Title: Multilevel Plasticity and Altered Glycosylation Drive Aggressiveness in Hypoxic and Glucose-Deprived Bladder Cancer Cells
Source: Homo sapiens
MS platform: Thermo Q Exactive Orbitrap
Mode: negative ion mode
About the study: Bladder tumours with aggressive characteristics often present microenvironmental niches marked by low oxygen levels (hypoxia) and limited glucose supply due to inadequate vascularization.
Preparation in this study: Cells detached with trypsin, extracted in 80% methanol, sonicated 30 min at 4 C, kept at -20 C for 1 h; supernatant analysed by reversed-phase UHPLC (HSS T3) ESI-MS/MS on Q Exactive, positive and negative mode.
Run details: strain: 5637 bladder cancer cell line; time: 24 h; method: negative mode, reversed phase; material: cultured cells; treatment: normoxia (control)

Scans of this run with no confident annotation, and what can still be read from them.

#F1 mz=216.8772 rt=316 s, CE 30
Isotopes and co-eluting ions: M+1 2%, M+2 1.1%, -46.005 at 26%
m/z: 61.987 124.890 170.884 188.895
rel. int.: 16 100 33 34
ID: Reads as inorganic or metal-containing ion. (p = 0.80)

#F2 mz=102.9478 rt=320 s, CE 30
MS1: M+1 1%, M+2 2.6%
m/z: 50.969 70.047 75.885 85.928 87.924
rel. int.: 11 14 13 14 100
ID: Reads as inorganic or metal-containing ion. (p = 0.65)

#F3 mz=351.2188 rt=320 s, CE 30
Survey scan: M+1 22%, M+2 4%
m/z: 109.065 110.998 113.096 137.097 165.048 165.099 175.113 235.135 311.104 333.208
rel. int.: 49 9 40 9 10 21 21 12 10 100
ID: Best ion formula, uncertain: C20H31O5-. The call may need more than this one scan.

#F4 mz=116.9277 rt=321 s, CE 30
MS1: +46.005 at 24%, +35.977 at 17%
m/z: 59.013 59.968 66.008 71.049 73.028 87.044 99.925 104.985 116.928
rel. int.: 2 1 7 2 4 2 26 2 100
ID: Formula: undetermined. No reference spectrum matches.

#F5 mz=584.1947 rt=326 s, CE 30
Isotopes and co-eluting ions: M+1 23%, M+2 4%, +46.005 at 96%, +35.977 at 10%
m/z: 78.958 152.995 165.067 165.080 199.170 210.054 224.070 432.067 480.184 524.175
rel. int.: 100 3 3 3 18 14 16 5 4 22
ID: Candidate ion formulas, none certain: C26H35NO12P-, score 0.18. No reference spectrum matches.

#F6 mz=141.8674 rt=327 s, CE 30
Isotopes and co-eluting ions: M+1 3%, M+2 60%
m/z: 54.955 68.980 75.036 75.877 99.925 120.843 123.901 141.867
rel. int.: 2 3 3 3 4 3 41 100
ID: Reads as inorganic or metal-containing ion. (p = 0.65)

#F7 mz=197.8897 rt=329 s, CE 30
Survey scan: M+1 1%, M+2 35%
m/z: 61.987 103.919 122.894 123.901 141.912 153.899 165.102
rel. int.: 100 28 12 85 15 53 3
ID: Reads as inorganic or metal-containing ion. (p = 0.80)

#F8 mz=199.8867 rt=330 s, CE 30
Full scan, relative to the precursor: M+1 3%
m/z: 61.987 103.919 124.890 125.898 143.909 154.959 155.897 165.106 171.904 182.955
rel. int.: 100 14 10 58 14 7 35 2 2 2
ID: Reads as inorganic or metal-containing ion. (p = 0.80)

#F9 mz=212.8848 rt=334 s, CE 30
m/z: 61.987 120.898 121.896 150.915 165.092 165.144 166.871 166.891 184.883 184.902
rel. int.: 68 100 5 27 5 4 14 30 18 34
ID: Reads as inorganic or metal-containing ion. (p = 0.80)

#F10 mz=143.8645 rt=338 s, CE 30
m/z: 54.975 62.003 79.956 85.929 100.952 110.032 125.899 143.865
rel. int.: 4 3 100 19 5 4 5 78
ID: Reads as inorganic or metal-containing ion. (p = 0.80) The spectrum may be mixed.

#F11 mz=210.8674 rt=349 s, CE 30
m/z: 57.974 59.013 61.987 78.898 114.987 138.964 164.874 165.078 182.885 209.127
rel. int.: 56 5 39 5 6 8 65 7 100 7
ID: Reads as inorganic or metal-containing ion. (p = 0.80)

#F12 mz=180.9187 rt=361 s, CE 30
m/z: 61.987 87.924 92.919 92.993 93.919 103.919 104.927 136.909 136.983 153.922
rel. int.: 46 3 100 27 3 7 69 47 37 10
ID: Reads as inorganic or metal-containing ion. (p = 0.80) The spectrum may be mixed.

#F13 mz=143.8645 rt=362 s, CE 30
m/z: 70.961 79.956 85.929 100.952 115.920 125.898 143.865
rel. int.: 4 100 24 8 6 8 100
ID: Reads as inorganic or metal-containing ion. (p = 0.80) The spectrum may be mixed.

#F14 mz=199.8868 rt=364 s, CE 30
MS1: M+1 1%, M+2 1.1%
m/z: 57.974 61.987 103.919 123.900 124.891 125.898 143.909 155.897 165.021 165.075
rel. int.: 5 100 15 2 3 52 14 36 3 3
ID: Reads as inorganic or metal-containing ion. (p = 0.80)

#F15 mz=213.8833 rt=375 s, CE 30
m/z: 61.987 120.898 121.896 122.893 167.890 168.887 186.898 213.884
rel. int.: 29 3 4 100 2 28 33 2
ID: Reads as inorganic or metal-containing ion. (p = 0.80)

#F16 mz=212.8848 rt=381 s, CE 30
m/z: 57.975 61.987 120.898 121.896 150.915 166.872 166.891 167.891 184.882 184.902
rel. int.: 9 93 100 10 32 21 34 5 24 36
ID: Reads as inorganic or metal-containing ion. (p = 0.80)

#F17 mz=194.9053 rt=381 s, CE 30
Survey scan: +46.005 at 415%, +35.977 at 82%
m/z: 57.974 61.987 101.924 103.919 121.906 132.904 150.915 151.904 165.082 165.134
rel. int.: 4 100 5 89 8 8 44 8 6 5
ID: Reads as inorganic or metal-containing ion. (p = 0.80)

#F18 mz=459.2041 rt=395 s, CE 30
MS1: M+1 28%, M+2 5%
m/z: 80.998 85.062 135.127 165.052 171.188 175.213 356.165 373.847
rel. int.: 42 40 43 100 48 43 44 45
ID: Best ion formula, uncertain: C25H31O8-. Some main peaks are unassigned, so the spectrum may be mixed.

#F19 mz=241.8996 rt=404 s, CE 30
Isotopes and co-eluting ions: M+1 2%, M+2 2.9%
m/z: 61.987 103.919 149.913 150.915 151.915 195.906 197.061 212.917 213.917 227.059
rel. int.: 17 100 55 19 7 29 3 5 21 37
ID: Reads as inorganic or metal-containing ion. (p = 0.80)

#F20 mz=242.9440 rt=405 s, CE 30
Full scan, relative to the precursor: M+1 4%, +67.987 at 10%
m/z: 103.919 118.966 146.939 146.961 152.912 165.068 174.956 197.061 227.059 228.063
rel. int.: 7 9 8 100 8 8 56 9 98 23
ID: Reads as inorganic or metal-containing ion. (p = 0.80)

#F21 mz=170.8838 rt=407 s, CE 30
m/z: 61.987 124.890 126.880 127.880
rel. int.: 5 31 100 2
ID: Reads as inorganic or metal-containing ion. (p = 0.80) The spectrum may be mixed.

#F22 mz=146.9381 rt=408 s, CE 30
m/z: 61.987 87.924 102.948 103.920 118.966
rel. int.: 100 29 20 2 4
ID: Reads as inorganic or metal-containing ion. (p = 0.80) The spectrum may be mixed.

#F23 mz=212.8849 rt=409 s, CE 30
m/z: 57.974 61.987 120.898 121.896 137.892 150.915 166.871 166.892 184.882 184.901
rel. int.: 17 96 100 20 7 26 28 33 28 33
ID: Reads as inorganic or metal-containing ion. (p = 0.80)

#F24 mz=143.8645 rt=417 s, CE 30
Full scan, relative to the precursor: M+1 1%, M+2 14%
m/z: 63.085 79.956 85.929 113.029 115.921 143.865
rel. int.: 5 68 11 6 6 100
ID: Reads as inorganic or metal-containing ion. (p = 0.80)

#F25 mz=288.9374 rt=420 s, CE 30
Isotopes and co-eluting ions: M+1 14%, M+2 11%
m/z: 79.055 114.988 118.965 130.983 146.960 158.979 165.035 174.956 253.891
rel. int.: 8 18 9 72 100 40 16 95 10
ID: Reads as inorganic or metal-containing ion. (p = 0.80)

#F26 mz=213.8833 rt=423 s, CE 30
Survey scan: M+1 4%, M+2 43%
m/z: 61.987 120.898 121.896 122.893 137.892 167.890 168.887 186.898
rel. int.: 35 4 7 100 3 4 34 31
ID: Reads as inorganic or metal-containing ion. (p = 0.80)

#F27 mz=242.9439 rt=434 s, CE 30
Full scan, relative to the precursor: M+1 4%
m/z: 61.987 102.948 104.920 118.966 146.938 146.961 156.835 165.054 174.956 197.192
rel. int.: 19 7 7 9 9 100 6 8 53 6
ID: Reads as inorganic or metal-containing ion. This scan alone may not settle the call. (p = 0.78)

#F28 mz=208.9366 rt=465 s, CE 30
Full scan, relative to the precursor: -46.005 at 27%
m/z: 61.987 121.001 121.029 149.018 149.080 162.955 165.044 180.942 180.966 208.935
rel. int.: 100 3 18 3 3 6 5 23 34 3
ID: Reads as inorganic or metal-containing ion. (p = 0.80)

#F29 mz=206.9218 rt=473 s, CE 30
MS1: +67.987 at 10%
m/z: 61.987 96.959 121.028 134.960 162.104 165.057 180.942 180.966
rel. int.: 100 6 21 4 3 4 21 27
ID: Reads as inorganic or metal-containing ion. (p = 0.80)

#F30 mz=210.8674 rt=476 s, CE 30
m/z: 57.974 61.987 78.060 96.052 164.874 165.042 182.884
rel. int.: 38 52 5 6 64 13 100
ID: Reads as inorganic or metal-containing ion. (p = 0.80)
